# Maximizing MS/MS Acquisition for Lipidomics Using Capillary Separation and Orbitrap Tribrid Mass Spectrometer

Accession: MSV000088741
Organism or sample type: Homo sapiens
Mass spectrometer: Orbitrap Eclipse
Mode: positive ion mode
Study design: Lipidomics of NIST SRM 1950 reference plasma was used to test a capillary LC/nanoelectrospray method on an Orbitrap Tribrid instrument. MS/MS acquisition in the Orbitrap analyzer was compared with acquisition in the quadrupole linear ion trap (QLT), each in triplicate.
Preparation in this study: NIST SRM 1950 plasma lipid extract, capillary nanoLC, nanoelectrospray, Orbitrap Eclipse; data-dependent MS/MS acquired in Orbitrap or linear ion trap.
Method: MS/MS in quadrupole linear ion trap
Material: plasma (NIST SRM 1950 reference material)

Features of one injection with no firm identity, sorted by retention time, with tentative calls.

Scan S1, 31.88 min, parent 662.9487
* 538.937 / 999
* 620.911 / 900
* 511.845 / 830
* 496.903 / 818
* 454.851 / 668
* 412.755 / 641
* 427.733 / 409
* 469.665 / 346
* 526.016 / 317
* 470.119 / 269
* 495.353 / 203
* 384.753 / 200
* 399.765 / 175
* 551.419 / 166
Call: Likely inorganic or metal-containing ion.

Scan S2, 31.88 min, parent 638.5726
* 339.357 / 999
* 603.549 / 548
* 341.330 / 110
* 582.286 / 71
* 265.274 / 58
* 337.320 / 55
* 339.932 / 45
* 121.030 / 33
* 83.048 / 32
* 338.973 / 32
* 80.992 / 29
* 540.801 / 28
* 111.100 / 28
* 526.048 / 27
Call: The ion is C39H76NO5+. This scan alone may not settle the call. Some main peaks are unassigned, so the spectrum may be mixed.

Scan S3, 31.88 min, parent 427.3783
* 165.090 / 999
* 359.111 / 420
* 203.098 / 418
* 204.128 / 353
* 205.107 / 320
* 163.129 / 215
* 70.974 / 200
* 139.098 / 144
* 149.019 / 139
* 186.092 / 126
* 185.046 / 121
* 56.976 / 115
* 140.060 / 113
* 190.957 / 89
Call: Tentative composition C26H51O4+. Some main peaks are unassigned, so the spectrum may be mixed.

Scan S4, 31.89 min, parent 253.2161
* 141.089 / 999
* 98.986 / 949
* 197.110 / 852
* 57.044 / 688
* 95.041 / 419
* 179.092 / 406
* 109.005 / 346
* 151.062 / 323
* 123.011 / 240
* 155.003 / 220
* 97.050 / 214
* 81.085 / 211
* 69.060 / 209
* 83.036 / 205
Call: No confident match or formula.

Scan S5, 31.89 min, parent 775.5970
* 184.059 / 999 C8H10NO4+
* 185.158 / 147
* 653.639 / 110
* 594.578 / 47 C38H76NO3+
* 146.996 / 36
* 86.070 / 33
* 718.554 / 29
Call: Tentatively the lipid PC 34:2 (C42H80NO8P, [M+NH4]+).

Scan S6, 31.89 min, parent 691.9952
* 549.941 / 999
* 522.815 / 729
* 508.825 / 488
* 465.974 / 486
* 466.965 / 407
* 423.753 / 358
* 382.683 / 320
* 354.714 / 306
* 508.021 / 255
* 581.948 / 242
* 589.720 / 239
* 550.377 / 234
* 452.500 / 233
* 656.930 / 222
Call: Likely inorganic or metal-containing ion.

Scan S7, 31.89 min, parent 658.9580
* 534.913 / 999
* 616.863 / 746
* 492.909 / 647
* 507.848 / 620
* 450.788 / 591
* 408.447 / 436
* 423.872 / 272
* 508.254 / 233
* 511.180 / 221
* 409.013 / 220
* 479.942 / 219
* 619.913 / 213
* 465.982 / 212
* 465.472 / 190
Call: Likely inorganic or metal-containing ion.

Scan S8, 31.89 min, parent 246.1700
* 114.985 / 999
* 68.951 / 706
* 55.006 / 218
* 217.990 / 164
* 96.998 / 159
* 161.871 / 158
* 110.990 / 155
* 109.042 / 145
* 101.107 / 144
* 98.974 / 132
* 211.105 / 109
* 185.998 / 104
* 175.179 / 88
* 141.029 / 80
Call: Tentative composition C12H24NO4+. Some main peaks are unassigned, so the spectrum may be mixed.

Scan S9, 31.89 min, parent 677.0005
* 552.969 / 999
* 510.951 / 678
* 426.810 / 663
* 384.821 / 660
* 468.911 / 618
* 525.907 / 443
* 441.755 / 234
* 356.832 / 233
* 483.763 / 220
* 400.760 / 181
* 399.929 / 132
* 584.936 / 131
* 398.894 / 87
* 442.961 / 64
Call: Likely inorganic or metal-containing ion.

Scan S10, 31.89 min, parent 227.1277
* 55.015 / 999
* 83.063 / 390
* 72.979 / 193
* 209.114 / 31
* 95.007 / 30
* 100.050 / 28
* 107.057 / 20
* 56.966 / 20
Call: The ion is C12H19O4+. This scan alone may not settle the call. Some main peaks are unassigned, so the spectrum may be mixed.

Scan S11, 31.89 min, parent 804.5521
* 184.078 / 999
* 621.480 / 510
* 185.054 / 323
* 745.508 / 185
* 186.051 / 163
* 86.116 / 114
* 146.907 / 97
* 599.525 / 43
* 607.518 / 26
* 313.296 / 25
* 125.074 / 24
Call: Tentative composition C46H79NO8P+.

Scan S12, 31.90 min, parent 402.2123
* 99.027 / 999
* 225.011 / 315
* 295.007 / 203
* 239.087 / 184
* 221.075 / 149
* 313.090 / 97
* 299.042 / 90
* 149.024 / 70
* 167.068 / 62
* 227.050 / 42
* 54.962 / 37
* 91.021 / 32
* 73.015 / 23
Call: Likely siloxane background ion. This scan alone may not settle the call.

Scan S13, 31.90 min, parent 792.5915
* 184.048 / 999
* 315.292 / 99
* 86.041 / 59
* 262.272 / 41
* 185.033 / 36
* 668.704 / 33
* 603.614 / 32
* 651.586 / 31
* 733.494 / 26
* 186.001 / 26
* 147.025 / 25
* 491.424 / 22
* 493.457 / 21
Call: Tentative composition C46H83NO7P+. This scan alone may not settle the call.

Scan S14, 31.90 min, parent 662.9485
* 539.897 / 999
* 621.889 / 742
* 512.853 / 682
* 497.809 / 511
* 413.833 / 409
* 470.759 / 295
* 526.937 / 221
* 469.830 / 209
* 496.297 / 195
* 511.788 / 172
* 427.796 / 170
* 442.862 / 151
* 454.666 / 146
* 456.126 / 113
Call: Likely inorganic or metal-containing ion.

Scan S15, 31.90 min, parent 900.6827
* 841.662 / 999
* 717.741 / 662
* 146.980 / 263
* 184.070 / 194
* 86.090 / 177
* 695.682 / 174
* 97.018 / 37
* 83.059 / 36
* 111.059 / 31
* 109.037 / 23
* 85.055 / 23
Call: Tentative composition C54H95NO7P+. This scan alone may not settle the call.
